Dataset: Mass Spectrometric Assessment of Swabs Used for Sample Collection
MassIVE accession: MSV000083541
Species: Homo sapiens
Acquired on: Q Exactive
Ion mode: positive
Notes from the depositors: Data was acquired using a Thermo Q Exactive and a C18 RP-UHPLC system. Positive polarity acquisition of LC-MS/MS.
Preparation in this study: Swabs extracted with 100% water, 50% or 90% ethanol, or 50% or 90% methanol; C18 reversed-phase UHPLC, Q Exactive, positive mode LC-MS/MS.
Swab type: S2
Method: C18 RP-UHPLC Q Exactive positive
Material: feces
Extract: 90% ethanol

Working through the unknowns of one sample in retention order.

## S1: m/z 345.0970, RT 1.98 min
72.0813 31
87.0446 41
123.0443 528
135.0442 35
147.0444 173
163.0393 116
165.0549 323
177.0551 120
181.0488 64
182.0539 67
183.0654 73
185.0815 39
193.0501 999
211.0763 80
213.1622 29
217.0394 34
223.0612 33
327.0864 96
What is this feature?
Ion C18H17O7+, likely [M+H]+ of C18H16O7; structure open.
Fragment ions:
87.0446 C4H7O2+
123.0443 C7H7O2+
147.0444 C9H7O2+
163.0393 C9H7O3+
165.0549 C9H9O3+
177.0551 C10H9O3+
183.0654 C9H11O4+
193.0501 C10H9O4+
211.0763 C14H11O2+
327.0864 C18H15O6+ loss of H2O

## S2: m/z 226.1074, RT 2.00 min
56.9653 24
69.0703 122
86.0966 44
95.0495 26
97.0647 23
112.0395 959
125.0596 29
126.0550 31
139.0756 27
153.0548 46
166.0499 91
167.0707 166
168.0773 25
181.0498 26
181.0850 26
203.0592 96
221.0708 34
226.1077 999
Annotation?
Ion C11H16NO4+, likely [M+H]+ of C11H15NO4; structure open.
Fragment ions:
69.0703 C5H9+
86.0966 C5H12N+
112.0395 C5H6NO2+
153.0548 C8H9O3+ loss of C3H7NO
166.0499 C8H8NO3+ loss of C3H8O
167.0707 C9H11O3+ loss of C2H5NO
226.1077 C11H16NO4+ precursor

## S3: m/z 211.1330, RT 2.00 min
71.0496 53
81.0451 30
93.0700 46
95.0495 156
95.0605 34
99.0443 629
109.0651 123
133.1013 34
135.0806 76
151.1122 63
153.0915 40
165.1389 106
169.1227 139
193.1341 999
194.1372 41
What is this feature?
Ion C12H19O3+, likely [M+H]+ of C12H18O3; structure open.

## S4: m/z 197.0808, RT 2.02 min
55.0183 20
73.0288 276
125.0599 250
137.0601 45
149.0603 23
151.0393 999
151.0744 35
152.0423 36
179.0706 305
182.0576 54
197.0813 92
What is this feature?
[M+H]+ of C10H12O4; best candidate, uncertain: beta-Hydroxypropiovanillone, COc1cc(C(=O)CCO)ccc1O. Likely class: Organooxygen compounds.
Candidates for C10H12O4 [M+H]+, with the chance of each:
beta-Hydroxypropiovanillone, COc1cc(C(=O)CCO)ccc1O, p=0.57
3-hydroxy-1-(3-hydroxy-4-methoxyphenyl)propan-1-one, COc1ccc(C(=O)CCO)cc1O, p=0.03
other, p=0.40
Fragment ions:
73.0288 C3H5O2+
125.0599 C7H9O2+ loss of C3H4O2
137.0601 C8H9O2+ loss of C2H4O2
151.0393 C8H7O3+ loss of C2H6O
179.0706 C10H11O3+ loss of H2O
197.0813 C10H13O4+ precursor

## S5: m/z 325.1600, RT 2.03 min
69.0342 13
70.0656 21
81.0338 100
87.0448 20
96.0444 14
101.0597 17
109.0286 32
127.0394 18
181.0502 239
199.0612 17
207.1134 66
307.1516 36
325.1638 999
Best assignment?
Small ions: 127.0394 C6H7O3+, 109.0286 C6H5O2+, 96.0444 C5H6NO+, 87.0448 C4H7O2+, 81.0338 C5H5O+, 70.0656 C4H8N+, 69.0342 C4H5O+.

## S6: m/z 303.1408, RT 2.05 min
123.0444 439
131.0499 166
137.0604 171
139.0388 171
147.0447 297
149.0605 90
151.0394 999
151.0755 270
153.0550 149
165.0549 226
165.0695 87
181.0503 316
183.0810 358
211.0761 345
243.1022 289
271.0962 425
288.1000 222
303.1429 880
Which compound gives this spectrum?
Reads as calcium adduct ion (CaC12H27N2O2S+).

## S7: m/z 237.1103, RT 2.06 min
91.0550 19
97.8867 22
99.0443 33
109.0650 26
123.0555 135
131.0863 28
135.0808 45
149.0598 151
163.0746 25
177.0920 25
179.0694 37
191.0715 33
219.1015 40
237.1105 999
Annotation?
Best ion formula, uncertain: C11H18NaO4+. Another ion of the same compound would help confirm this.
Fragment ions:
91.0550 C7H7+
99.0443 C5H7O2+
109.0650 C7H9O+
131.0863 C10H11+
135.0808 C9H11O+
149.0598 C9H9O2+ loss of C2H9NaO2
177.0920 C11H13O2+ loss of H5NaO2
237.1105 C11H18NaO4+ precursor

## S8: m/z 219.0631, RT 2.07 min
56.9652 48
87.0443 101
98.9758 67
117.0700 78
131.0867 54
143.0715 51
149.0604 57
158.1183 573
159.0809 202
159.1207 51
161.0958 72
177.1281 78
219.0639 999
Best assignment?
The ion is C10H12NaO4+. Another ion of the same compound would help confirm this.

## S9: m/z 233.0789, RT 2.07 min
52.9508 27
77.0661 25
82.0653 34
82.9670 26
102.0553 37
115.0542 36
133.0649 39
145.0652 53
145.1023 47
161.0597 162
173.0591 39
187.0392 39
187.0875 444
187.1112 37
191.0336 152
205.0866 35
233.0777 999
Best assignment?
Small ions: 115.0542 C9H7+, 102.0553 C4H8NO2+, 82.0653 C5H8N+.

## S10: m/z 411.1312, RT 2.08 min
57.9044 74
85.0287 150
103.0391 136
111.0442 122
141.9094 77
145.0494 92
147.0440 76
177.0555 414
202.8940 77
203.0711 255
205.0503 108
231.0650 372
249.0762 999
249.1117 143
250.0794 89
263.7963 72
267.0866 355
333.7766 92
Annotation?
Best ion formula, uncertain: C19H23O10+.
Fragment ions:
85.0287 C4H5O2+
103.0391 C4H7O3+
111.0442 C6H7O2+
145.0494 C6H9O4+
147.0440 C9H7O2+
177.0555 C10H9O3+
203.0711 C12H11O3+
205.0503 C11H9O4+
231.0650 C13H11O4+
249.0762 C13H13O5+
249.1117 C14H17O4+
267.0866 C13H15O6+

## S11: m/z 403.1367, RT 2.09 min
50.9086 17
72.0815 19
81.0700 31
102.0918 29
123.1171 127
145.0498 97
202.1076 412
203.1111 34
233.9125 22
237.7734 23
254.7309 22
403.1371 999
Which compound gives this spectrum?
Small ions: 123.1171 C9H15+, 102.0918 C5H12NO+, 81.0700 C6H9+.

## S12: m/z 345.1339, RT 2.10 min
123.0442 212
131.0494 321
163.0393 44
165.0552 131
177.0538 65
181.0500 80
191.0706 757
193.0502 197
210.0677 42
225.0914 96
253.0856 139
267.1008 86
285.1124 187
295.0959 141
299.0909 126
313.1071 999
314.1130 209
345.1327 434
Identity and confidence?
The ion is C19H21O6+. This scan alone may not settle the call.
Fragment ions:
123.0442 C7H7O2+
131.0494 C9H7O+
163.0393 C9H7O3+
165.0552 C9H9O3+
181.0500 C9H9O4+
191.0706 C11H11O3+
193.0502 C10H9O4+
225.0914 C15H13O2+
253.0856 C16H13O3+ loss of C3H8O3
267.1008 C17H15O3+ loss of C2H6O3
285.1124 C17H17O4+ loss of C2H4O2
295.0959 C18H15O4+ loss of CH6O2
299.0909 C17H15O5+ loss of C2H6O
313.1071 C18H17O5+ loss of CH4O
345.1327 C19H21O6+ precursor

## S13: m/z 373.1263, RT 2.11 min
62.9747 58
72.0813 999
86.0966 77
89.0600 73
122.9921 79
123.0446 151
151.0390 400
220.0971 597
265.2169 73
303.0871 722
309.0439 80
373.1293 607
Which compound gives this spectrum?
Small ions: 123.0446 C7H7O2+, 89.0600 C4H9O2+, 86.0966 C5H12N+, 72.0813 C4H10N+.

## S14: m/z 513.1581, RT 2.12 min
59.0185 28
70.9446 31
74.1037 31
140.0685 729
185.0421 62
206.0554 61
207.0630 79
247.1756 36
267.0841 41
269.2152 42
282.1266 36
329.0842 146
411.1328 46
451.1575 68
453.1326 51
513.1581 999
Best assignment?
The ion is C21H30NaO13+. This scan alone may not settle the call.

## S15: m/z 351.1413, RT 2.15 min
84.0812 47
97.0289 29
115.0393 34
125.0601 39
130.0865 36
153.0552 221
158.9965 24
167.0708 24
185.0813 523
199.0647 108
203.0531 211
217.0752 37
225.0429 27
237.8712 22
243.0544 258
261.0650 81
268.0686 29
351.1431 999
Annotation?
Tentatively CC(O)CCc1ccc(OC2OC(CO)C(O)C(O)C2O)cc1 or a related isomer (C16H24O7, [M+Na]+). Another ion of the same compound would help confirm this.
Fragment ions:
97.0289 C5H5O2+
115.0393 C5H7O3+
125.0601 C7H9O2+
153.0552 C8H9O3+
167.0708 C9H11O3+
185.0813 C9H13O4+
203.0531 C6H12NaO6+
351.1431 C16H24NaO7+ precursor

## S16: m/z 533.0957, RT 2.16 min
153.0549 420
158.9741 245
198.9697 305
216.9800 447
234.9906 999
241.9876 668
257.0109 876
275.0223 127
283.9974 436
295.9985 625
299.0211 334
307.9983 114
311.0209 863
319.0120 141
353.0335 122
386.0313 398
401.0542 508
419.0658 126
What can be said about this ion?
Precursor loses C5H8O4 to 401.0542, C6H12O6 to 353.0335. Small ions: 153.0549 C8H9O3+.

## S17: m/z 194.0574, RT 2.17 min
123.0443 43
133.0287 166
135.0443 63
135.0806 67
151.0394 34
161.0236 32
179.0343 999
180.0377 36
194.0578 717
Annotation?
Reads as calcium adduct ion (CaC4H14N2O4+).

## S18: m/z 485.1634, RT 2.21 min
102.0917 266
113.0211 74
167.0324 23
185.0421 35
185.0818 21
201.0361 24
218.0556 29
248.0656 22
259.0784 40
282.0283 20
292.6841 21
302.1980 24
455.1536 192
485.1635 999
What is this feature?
Precursor loses CH2O to 455.1536. Small ions: 102.0917 C5H12NO+.

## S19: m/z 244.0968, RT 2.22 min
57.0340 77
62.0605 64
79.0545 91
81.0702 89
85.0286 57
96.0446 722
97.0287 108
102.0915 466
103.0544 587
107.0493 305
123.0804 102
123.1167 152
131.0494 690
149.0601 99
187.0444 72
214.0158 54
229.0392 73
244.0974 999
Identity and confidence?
[M]+ of C14H14NO3; best candidate, uncertain: 2-(3-hydroxypyridin-1-ium-1-yl)-3-phenylpropanoate, O=C(O)C(Cc1ccccc1)[n+]1cccc(O)c1.
Candidates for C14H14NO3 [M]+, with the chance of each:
2-(3-hydroxypyridin-1-ium-1-yl)-3-phenylpropanoate, O=C(O)C(Cc1ccccc1)[n+]1cccc(O)c1, p=0.61
other, p=0.39
Fragment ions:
57.0340 C3H5O+
62.0605 C2H8NO+
79.0545 C6H7+
81.0702 C6H9+
85.0286 C4H5O2+
96.0446 C5H6NO+
97.0287 C5H5O2+
103.0544 C8H7+
107.0493 C7H7O+
123.0804 C8H11O+
131.0494 C9H7O+
149.0601 C9H9O2+ loss of C5H5NO
244.0974 C14H14NO3+ precursor

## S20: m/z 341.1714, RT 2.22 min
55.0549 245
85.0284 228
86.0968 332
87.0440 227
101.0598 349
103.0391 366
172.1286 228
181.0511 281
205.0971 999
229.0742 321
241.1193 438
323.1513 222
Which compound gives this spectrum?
Small ions: 103.0391 C4H7O3+, 101.0598 C5H9O2+, 87.0440 C4H7O2+, 86.0968 C5H12N+, 85.0284 C4H5O2+, 55.0549 C4H7+. Ranked ion formulas (unconfirmed): C16H25N2O6+, score 0.17.

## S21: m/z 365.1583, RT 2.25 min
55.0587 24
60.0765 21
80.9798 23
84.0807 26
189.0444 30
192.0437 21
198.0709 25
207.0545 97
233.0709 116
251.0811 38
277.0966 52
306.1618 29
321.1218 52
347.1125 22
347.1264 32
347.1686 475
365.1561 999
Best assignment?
Best ion formula, uncertain: C14H30KO8+. Another ion of the same compound would help confirm this.

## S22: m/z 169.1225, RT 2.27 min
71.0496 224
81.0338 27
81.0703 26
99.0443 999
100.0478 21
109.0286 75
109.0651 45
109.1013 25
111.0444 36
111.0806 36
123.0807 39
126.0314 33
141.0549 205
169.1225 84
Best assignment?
Ion C10H17O2+, likely [M+H]+ of C10H16O2; structure open.
Fragment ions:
71.0496 C4H7O+ loss of C6H10O
99.0443 C5H7O2+ loss of C5H10
109.0651 C7H9O+ loss of C3H8O
169.1225 C10H17O2+ precursor

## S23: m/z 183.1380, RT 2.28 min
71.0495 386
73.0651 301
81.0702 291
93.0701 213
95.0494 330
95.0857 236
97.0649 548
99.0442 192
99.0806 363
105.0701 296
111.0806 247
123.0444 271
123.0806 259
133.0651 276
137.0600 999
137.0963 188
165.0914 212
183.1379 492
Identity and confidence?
Ion C11H19O2+, likely [M+H]+ of C11H18O2; structure open.
Fragment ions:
71.0495 C4H7O+
73.0651 C4H9O+
81.0702 C6H9+
93.0701 C7H9+ loss of C4H10O2
95.0494 C6H7O+ loss of C5H12O
95.0857 C7H11+ loss of C4H8O2
97.0649 C6H9O+ loss of C5H10O
99.0442 C5H7O2+ loss of C6H12
99.0806 C6H11O+ loss of C5H8O
105.0701 C8H9+ loss of C3H10O2
111.0806 C7H11O+ loss of C4H8O
123.0806 C8H11O+ loss of C3H8O
137.0963 C9H13O+ loss of C2H6O
183.1379 C11H19O2+ precursor

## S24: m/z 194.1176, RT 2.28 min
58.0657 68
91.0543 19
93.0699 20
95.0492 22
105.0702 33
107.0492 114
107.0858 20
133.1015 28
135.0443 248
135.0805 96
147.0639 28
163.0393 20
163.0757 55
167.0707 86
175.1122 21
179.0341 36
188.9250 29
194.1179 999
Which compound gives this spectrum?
Ion C11H16NO2+, likely [M+H]+ of C11H15NO2; structure open.
Candidates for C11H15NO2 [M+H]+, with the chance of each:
3,4-Methylenedioxy-N-methylamphetamine (MDMA), CNC(C)Cc1ccc2c(c1)OCO2, p=0.16
other, p=0.84
Fragment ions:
58.0657 C3H8N+
91.0543 C7H7+
93.0699 C7H9+
95.0492 C6H7O+ loss of C5H9NO
105.0702 C8H9+ loss of C3H7NO2
107.0492 C7H7O+ loss of C4H9NO
107.0858 C8H11+ loss of C3H5NO2
133.1015 C10H13+ loss of CH3NO2
135.0443 C8H7O2+ loss of C3H9N
135.0805 C9H11O+ loss of C2H5NO
163.0757 C10H11O2+ loss of CH5N
194.1179 C11H16NO2+ precursor

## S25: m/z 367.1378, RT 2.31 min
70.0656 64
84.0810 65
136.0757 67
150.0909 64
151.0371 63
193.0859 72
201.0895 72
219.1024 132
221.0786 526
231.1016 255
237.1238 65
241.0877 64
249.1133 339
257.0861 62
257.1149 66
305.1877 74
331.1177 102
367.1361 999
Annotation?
Precursor loses 2 H2O to 331.1177. Small ions: 84.0810 C5H10N+, 70.0656 C4H8N+.
